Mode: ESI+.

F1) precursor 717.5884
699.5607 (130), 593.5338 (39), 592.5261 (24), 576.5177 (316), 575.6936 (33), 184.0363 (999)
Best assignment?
A weak lead: SM 35:1;O2, C40H81N2O6P, [M+H]+. This scan alone may not settle the call. Estimated probability 0.69. Eluted at 19.3 min.
Assigned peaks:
- m/z 184.0363 C4H11NO5P+

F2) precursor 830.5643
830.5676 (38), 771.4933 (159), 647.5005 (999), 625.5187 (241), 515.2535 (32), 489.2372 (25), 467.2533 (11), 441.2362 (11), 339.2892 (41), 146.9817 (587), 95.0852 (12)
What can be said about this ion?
Ion C46H82NNaO8P+, likely [M+Na]+ of C46H82NO8P; structure open. Likely class: Glycerophospholipids. Estimated probability 0.78. Eluted at 18.8 min.
Assigned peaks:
- m/z 830.5676 C46H82NNaO8P+ precursor
- m/z 771.4933 C43H73NaO8P+ loss of C3H9N
- m/z 625.5187 C41H69O4+
- m/z 339.2892 C21H39O3+
- m/z 146.9817 C2H5NaO4P+

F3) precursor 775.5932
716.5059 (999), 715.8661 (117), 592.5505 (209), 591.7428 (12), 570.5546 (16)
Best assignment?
Best ion formula, uncertain: C42H84N2O8P+. Eluted at 19.3 min.

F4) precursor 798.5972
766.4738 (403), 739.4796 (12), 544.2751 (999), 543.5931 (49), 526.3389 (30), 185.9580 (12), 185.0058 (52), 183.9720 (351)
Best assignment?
Best ion formula, uncertain: C45H85NO8P+. This scan alone may not settle the call. Much of the strong signal is not assigned to this ion. Eluted at 19.3 min.

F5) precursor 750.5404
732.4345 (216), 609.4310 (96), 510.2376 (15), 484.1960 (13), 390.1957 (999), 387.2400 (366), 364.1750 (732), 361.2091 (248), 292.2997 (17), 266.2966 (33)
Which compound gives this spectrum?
Best ion formula, uncertain: C43H77NO7P+. This scan alone may not settle the call. Estimated probability 0.70. Eluted at 20.2 min.
Assigned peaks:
- m/z 390.1957 C22H31O4P+•
- m/z 387.2400 C23H33NO4+•

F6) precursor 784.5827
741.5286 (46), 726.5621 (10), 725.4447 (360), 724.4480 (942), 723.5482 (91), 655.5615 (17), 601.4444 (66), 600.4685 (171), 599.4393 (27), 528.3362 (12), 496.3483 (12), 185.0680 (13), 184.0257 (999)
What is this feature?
Best ion formula, uncertain: C44H83NO8P+. This scan alone may not settle the call. Much of the strong signal is not assigned to this ion. Eluted at 20.2 min.

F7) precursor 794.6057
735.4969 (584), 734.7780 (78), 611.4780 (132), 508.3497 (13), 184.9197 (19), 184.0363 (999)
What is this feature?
Ion C46H85NO7P+, likely [M+H]+ of C46H84NO7P; structure open. Likely class: Glycerophospholipids. This scan alone may not settle the call. Estimated probability 0.76. Eluted at 19.9 min.
Assigned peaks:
- m/z 611.4780 C36H68O5P+ loss of C10H17NO2
- m/z 184.0363 C4H11NO5P+

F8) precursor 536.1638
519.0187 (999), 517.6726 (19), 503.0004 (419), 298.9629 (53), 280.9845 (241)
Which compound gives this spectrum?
Reads as siloxane background ion. This scan alone may not settle the call. Estimated probability 0.93. Eluted at 18.6 min.

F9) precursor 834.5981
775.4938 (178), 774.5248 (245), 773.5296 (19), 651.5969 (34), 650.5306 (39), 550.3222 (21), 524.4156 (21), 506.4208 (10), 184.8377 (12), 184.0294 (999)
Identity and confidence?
Best ion formula, uncertain: C48H85NO8P+. This scan alone may not settle the call. Eluted at 20.1 min.

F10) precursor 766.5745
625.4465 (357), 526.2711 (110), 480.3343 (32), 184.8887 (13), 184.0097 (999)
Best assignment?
Best ion formula, uncertain: C44H81NO7P+. This scan alone may not settle the call. Much of the strong signal is not assigned to this ion. Eluted at 19.5 min.

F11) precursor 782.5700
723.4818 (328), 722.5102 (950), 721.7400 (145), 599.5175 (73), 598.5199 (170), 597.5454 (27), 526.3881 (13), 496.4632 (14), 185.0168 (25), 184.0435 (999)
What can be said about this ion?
A weak lead: PC 36:4, C44H80NO8P, [M+H]+. This scan alone may not settle the call. Estimated probability 0.52. Eluted at 19.3 min.
Assigned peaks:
- m/z 722.5102 C41H73NO7P+ loss of C3H8O
- m/z 598.5199 C39H68NO3+ loss of C5H13O5P

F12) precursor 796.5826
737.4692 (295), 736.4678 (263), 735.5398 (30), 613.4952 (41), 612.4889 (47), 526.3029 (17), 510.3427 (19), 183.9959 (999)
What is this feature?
Best ion formula, uncertain: C45H83NO8P+. This scan alone may not settle the call. Eluted at 19.6 min.

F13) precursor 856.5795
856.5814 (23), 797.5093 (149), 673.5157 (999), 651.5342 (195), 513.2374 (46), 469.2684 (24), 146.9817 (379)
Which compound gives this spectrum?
A weak lead: PC 40:6, C48H84NO8P, [M+Na]+. Estimated probability 0.61. Eluted at 20.2 min.
Assigned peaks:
- m/z 856.5814 C48H84NNaO8P+ precursor
- m/z 797.5093 C45H75NaO8P+ loss of C3H9N
- m/z 651.5342 C43H71O4+
- m/z 513.2374 C27H39NaO6P+
- m/z 146.9817 C2H5NaO4P+

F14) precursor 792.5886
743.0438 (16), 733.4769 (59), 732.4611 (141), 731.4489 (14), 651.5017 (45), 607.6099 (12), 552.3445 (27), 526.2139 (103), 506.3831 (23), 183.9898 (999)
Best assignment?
Best ion formula, uncertain: C46H83NO7P+. Much of the strong signal is not assigned to this ion. Eluted at 19.8 min.

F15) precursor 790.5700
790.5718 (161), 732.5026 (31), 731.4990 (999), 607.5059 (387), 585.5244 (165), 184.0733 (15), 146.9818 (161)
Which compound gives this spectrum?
Ion C44H82NNaO7P+, likely [M+Na]+ of C44H82NO7P; structure open. Likely class: Glycerophospholipids. Estimated probability 0.77. Eluted at 19.9 min.
Assigned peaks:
- m/z 790.5718 C44H82NNaO7P+ precursor
- m/z 731.4990 C41H73NaO7P+ loss of C3H9N
- m/z 585.5244 C39H69O3+
- m/z 146.9818 C2H5NaO4P+

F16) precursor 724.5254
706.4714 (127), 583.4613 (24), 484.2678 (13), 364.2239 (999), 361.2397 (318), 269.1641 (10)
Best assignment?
Best ion formula, uncertain: C41H75NO7P+. Likely class: Glycerophospholipids. This scan alone may not settle the call. Estimated probability 0.84. Eluted at 20.2 min.
Assigned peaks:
- m/z 364.2239 C17H35NO5P+
- m/z 361.2397 C25H31NO+•

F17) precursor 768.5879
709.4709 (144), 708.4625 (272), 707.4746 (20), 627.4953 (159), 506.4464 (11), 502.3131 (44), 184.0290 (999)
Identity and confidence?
Ion C44H83NO7P+, likely [M+H-H2O]+ of C44H84NO8P; structure open. Estimated probability 0.78. Eluted at 20.1 min.
Assigned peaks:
- m/z 184.0290 C8H9O3P+•

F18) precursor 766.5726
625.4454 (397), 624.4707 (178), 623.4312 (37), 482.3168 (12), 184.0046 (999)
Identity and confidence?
Best ion formula, uncertain: C44H81NO7P+. Eluted at 18.6 min.

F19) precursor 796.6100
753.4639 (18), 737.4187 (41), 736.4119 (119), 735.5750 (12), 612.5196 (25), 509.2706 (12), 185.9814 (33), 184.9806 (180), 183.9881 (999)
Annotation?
Best ion formula, uncertain: C46H85NO7P+. The selected precursor is its M+2 isotope peak. Eluted at 20.0 min.

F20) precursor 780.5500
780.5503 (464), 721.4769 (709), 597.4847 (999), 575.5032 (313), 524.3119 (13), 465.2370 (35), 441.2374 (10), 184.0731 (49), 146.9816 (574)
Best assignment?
Ion C42H80NNaO8P+, likely [M+Na]+ of C42H80NO8P; structure open. Likely class: Glycerophospholipids. Estimated probability 0.83. Eluted at 18.8 min.
Assigned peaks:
- m/z 780.5503 C42H80NNaO8P+ precursor
- m/z 721.4769 C39H71NaO8P+ loss of C3H9N
- m/z 575.5032 C37H67O4+
- m/z 146.9816 C2H5NaO4P+

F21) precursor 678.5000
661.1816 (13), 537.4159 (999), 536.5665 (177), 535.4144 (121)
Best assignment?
Reads as inorganic or metal-containing ion. This scan alone may not settle the call. Estimated probability 0.63. Eluted at 18.0 min.

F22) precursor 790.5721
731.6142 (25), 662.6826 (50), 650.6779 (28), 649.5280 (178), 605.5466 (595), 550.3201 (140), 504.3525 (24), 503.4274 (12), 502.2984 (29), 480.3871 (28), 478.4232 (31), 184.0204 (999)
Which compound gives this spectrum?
Best ion formula, uncertain: C46H81NO7P+. This scan alone may not settle the call. Much of the strong signal is not assigned to this ion. Eluted at 19.1 min.

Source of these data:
Species: Homo sapiens
MS platform: LTQ Velos ETD
Study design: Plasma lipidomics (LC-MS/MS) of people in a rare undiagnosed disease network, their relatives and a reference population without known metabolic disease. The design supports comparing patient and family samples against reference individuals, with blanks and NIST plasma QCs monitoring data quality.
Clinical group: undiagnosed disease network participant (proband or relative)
Method: LC-MS/MS lipidomics positive mode
Material: blood plasma
Project: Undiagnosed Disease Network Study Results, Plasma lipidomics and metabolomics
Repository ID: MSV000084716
